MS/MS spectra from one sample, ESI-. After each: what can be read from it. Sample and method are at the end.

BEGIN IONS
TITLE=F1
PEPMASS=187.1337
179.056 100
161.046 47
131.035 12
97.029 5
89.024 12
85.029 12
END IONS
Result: Ion formula C10H19O3-; adduct and structure open. Much of the strong signal is not assigned to this ion.

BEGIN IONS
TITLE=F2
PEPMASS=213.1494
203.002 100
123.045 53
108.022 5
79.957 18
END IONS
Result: Ion formula probably C12H21O3-. Much of the strong signal is not assigned to this ion.

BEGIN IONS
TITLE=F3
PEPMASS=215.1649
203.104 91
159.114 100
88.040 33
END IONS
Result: Ion formula C12H23O3-; adduct and structure open. Much of the strong signal is not assigned to this ion.

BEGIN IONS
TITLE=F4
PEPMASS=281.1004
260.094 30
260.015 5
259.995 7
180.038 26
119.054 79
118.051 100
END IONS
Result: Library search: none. Ranked ion formulas (unconfirmed): C10H21N2O3S2- 0.16. Small ions: 118.051 C4H8NO3-.

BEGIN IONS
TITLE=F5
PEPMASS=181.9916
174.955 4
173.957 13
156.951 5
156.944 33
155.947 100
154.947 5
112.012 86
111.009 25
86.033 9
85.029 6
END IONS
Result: Ion formula probably C7H4NO3S-. Much of the strong signal is not assigned to this ion.

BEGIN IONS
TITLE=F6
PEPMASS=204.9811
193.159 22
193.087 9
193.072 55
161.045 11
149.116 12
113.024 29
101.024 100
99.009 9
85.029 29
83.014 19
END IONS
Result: Ion formula probably C6H5O6S-. (p = 0.69).
Peak assignments: 83.014 C4H3O2-; 85.029 C4H5O2-; 99.009 C4H3O3-; 101.024 C4H5O3-; 113.024 C5H5O3-

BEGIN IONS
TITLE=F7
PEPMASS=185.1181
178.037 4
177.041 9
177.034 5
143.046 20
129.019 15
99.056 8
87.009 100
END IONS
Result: Ion C10H17O3-, likely [M-H]- of C10H18O3; structure open. (p = 0.79).
Peak assignments: 87.009 C3H3O3-

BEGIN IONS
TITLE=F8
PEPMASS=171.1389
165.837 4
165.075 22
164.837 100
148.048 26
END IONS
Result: Ion formula C10H19O2-; adduct and structure open. Much of the strong signal is not assigned to this ion.

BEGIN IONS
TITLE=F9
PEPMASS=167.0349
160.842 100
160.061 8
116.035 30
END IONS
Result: Ion formula probably C8H7O4-. Much of the strong signal is not assigned to this ion.

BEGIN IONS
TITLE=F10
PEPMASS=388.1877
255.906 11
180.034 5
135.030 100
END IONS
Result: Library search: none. Ranked ion formulas (unconfirmed): C20H26N3O5- 0.63. The first would be C20H27N3O5 as [M-H]-.

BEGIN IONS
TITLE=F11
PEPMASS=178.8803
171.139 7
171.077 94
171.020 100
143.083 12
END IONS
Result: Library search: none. No confident formula.

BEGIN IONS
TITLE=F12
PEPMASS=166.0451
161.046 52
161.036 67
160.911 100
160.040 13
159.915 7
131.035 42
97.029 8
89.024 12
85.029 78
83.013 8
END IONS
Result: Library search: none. No confident formula.

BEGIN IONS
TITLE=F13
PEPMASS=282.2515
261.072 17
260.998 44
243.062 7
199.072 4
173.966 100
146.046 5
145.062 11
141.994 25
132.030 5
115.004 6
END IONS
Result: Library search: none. No confident formula.

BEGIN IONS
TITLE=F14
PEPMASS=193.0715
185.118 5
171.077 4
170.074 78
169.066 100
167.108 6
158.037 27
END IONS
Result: Ion formula probably C7H13O6-. Much of the strong signal is not assigned to this ion.

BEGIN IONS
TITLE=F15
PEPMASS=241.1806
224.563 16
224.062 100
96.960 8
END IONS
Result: Ion formula probably C14H25O3-. Much of the strong signal is not assigned to this ion.

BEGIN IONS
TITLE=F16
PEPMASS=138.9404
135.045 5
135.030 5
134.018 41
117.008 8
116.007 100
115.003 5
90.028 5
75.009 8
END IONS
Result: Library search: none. No confident formula.

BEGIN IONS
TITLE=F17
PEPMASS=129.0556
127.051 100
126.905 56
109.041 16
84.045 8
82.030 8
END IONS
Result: Ion formula C6H9O3-; adduct and structure open. Much of the strong signal is not assigned to this ion.

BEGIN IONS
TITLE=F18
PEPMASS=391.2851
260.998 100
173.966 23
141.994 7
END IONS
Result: Ion formula probably C24H39O4-. Much of the strong signal is not assigned to this ion.

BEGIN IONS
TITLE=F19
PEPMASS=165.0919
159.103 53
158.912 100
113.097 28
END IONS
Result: Ion formula probably C10H13O2-. Much of the strong signal is not assigned to this ion.

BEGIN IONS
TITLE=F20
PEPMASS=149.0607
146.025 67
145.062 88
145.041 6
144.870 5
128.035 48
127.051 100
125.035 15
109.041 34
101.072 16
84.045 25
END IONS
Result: Ion formula probably C9H9O2-. Much of the strong signal is not assigned to this ion.

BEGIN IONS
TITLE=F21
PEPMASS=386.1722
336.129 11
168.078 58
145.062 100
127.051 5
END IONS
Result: Ion formula probably C20H24N3O5-. (p = 0.85).
Peak assignments: 127.051 C5H7N2O2-; 145.062 C5H9N2O3-; 168.078 C7H10N3O2-

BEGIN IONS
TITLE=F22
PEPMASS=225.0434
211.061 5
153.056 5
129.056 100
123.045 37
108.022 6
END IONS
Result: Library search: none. Ranked ion formulas (unconfirmed): C7H13O6S- 0.35; C9H10N2O3P- 0.10.

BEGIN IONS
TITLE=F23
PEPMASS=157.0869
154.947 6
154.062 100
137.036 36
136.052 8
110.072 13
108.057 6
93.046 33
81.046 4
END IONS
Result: Ion formula probably C8H13O3-.

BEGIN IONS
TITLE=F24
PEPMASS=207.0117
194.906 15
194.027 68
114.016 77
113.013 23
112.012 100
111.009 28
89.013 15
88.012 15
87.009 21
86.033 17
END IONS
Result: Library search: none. No confident formula.

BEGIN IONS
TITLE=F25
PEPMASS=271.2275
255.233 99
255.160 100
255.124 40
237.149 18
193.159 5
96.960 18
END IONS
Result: Ion formula probably C16H31O3-. Much of the strong signal is not assigned to this ion.

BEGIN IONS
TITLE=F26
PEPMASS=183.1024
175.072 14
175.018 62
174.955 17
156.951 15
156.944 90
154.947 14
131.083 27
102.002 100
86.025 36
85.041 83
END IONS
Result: Ion formula probably C10H15O3-. Much of the strong signal is not assigned to this ion.

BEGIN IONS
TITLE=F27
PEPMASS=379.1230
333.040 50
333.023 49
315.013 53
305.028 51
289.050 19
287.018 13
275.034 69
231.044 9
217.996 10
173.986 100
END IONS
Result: Probably not a sample metabolite as such: iron adduct ion, FeC18H27O5-. (p = 0.52).

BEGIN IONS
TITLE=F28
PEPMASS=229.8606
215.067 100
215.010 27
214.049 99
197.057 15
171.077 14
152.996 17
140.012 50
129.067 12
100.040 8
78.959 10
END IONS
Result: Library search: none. No confident formula.

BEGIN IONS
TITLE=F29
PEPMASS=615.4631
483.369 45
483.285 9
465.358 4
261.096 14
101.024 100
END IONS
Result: Ion formula probably C38H63O6-. (p = 0.78).
Peak assignments: 101.024 C4H5O3-; 465.358 C28H49O5-; 483.369 C28H51O6-

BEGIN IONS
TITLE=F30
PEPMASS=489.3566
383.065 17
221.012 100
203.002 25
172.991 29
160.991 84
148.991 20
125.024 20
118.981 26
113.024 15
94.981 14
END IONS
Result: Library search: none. No confident formula. Small ions: 113.024 C5H5O3-.
